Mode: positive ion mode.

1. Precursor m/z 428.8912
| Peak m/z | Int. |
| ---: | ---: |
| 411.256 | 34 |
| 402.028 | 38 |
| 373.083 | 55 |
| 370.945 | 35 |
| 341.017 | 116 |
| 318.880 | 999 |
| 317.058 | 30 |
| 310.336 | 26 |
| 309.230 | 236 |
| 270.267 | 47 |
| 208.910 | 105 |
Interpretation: Ion formula C9H16Cl6O4P+; adduct and structure open. This scan alone may not settle the call. Retention 20.6 min.

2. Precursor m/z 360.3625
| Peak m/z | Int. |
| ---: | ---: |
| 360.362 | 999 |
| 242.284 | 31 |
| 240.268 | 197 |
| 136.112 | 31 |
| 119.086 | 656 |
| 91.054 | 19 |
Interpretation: [M]+ of C25H46N; a weak lead is (4-ethylphenyl)methyl-dimethyl-tetradecylazanium, CCCCCCCCCCCCCC[N+](C)(C)Cc1ccc(CC)cc1 or something close to it. Class: Benzene and substituted derivatives. Confidence 0.52. Retention 20.4 min.
Possible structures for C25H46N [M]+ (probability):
(4-ethylphenyl)methyl-dimethyl-tetradecylazanium, CCCCCCCCCCCCCC[N+](C)(C)Cc1ccc(CC)cc1, p=37%
other, p=63%
Assigned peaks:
119.086 C9H11+
136.112 C9H14N+
240.268 C16H34N+
242.284 C16H36N+
360.362 C25H46N+ (precursor)

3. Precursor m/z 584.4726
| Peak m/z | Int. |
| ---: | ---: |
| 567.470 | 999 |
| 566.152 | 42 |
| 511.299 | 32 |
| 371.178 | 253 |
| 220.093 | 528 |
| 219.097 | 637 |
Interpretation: Ion formula probably C30H66NO9+. This scan alone may not settle the call. Retention 20.8 min.

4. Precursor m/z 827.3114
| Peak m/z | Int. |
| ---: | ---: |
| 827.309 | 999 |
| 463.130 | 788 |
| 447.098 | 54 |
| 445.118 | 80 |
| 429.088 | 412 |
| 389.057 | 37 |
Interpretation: Likely siloxane background ion. Confidence 0.95. Retention 20.3 min.

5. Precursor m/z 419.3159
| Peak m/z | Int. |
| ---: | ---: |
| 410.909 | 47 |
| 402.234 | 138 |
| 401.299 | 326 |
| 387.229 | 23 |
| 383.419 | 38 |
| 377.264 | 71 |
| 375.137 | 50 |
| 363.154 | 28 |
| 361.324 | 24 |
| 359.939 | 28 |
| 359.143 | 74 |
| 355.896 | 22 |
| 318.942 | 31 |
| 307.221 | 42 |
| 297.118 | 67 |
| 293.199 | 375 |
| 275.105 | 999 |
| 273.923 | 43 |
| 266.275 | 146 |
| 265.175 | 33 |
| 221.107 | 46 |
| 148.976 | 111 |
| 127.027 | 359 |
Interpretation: Ion formula probably C26H43O4+. Some main peaks are unassigned, so the spectrum may be mixed. Retention 20.2 min.

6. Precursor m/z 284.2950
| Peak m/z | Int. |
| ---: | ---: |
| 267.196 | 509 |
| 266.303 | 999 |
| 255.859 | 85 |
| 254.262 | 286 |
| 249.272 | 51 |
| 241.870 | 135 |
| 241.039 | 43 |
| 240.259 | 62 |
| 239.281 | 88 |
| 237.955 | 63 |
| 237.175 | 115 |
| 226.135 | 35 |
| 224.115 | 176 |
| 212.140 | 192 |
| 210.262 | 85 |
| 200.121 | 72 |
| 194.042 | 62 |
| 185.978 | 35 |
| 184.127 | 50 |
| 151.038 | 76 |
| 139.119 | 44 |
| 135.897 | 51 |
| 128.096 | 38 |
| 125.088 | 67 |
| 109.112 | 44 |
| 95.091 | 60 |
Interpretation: Ion formula probably C18H38NO+. Retention 20.1 min.

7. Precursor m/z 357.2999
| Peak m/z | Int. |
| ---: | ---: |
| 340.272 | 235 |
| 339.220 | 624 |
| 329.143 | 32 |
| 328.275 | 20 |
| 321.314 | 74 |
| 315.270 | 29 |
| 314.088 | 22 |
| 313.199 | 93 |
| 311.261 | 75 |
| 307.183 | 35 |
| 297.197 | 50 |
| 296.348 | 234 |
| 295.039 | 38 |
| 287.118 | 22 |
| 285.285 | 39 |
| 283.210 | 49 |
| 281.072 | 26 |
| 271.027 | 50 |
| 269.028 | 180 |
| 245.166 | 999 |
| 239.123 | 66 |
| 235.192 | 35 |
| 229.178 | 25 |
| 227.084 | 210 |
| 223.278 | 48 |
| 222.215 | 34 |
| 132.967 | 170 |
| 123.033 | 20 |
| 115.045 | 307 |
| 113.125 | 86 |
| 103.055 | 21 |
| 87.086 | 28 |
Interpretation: Ion formula probably C21H41O4+. This scan alone may not settle the call. Some main peaks are unassigned, so the spectrum may be mixed. Retention 19.7 min.

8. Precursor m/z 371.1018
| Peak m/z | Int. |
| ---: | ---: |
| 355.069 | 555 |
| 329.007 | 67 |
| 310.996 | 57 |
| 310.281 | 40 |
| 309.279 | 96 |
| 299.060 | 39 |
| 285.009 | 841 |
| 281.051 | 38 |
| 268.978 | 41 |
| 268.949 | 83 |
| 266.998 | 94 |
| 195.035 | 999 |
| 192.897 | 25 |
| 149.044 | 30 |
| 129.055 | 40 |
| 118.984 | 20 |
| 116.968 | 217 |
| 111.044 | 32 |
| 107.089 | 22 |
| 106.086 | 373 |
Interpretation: Likely siloxane background ion. Confidence 0.95. Retention 20.2 min.

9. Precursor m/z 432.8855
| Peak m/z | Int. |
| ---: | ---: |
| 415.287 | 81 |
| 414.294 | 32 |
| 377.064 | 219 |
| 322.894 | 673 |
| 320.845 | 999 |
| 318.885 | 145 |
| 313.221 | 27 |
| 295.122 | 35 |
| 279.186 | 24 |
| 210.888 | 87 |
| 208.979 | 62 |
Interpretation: Likely inorganic or metal-containing ion. This scan alone may not settle the call. Confidence 0.77. Retention 20.0 min.

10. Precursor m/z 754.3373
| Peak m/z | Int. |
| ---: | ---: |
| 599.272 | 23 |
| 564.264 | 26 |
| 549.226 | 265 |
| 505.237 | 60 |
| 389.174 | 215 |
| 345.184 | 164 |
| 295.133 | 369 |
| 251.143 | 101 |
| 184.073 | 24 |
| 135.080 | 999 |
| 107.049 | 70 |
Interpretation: Low-mass fragments fit 135.080 C9H11O+, 107.049 C7H7O+. Tentative formulas, best first: C47H48NO8+ (score 0.40, explains 92%); C39H52N3O10S+ (score 0.09, explains 98%). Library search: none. Retention 20.3 min.

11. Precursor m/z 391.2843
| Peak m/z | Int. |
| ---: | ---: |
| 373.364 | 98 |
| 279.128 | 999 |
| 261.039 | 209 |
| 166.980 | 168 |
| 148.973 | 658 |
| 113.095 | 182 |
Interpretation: Ion formula probably C24H39O4+. Some main peaks are unassigned, so the spectrum may be mixed. Retention 20.4 min.

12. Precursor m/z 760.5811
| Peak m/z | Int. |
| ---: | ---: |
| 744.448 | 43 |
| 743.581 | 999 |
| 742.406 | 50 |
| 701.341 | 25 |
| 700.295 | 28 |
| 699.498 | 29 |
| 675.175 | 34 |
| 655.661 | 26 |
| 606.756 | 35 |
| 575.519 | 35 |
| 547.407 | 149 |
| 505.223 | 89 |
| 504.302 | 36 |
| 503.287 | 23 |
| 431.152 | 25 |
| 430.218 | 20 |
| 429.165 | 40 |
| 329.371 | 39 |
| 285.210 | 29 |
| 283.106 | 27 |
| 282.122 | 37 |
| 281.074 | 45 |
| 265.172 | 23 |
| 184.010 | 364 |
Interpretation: Ion formula probably C48H78N3O2S+. Confidence 0.56. Retention 19.8 min.
Assigned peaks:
281.074 C16H13N2OS+
547.407 C36H55N2S+
743.581 C48H77N3OS+•

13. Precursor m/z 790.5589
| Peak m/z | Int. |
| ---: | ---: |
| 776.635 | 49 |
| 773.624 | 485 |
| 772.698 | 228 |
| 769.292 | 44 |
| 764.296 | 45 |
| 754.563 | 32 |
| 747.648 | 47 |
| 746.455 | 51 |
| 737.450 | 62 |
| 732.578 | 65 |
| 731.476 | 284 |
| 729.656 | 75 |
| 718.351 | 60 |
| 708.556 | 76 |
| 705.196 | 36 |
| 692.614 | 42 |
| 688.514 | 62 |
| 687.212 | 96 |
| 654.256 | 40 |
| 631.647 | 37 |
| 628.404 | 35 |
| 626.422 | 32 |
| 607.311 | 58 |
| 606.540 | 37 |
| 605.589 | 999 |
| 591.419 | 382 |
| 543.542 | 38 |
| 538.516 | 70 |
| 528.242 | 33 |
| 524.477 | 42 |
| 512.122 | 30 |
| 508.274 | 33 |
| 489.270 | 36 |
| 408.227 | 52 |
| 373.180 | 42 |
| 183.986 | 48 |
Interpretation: Ion formula probably C42H81NO10P+. Retention 20.1 min.

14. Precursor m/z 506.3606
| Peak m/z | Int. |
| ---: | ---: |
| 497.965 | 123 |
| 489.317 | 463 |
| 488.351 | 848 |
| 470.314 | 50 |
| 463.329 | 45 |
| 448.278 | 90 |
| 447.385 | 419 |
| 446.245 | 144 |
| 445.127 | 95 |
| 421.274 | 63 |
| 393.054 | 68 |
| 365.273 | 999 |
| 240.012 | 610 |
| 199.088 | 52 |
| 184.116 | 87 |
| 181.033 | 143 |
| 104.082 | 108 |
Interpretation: Ion formula probably C26H53NO6P+. Retention 20.2 min.

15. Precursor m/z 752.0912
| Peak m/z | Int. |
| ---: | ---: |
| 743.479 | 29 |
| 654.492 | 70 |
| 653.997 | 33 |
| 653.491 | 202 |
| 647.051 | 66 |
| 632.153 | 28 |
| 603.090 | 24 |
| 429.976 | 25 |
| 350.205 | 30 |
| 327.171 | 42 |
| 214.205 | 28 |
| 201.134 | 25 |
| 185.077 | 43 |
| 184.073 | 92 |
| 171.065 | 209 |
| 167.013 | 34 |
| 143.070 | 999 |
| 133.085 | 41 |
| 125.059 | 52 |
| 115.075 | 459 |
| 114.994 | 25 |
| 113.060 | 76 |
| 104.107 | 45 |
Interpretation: Low-mass fragments fit 115.075 C6H11O2+, 113.060 C6H9O2+. Formula: undetermined. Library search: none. Retention 20.7 min.

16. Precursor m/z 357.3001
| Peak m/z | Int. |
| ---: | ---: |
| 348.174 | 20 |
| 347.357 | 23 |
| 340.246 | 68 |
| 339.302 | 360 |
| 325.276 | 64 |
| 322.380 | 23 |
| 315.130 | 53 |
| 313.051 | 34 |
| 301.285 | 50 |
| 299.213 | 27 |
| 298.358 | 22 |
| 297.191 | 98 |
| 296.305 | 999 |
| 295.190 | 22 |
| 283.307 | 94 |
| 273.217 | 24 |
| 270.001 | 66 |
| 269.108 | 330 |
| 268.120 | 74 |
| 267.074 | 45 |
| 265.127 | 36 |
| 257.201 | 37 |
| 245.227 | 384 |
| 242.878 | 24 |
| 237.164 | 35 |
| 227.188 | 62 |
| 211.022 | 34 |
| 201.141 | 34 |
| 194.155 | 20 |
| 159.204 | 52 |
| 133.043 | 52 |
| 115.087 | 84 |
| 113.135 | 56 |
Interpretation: Ion formula probably C21H41O4+. Retention 20.8 min.

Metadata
Organism: Homo sapiens
Acquired on: LTQ Orbitrap Velos
Study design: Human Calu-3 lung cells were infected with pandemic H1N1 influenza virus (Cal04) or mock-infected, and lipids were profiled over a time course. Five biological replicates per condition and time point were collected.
Time: 12 h
Treatment: mock infection
Extract: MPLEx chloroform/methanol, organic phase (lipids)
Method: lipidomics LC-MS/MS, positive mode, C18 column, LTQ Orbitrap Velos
Strain: Calu-3
Material: cultured lung cells, lipid extract
Study: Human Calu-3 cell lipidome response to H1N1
